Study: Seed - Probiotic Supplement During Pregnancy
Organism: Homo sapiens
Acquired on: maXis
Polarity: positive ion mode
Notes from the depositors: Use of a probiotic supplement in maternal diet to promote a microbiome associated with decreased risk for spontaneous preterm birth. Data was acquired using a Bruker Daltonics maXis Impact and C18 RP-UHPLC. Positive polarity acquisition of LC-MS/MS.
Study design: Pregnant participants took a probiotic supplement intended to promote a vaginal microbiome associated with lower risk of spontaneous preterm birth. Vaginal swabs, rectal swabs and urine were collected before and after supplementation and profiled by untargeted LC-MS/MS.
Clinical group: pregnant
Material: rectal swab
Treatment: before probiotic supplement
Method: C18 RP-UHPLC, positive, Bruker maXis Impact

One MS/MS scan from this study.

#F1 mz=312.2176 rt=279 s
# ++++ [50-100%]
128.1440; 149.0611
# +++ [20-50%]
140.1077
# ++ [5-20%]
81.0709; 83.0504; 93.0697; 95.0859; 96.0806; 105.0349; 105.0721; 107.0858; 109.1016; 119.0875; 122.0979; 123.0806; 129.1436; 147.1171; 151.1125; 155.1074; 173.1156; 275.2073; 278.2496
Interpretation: C17H30NO4+; most likely C17H29NO4 as [M+H]+. No structure assigned. Estimated probability 0.80.
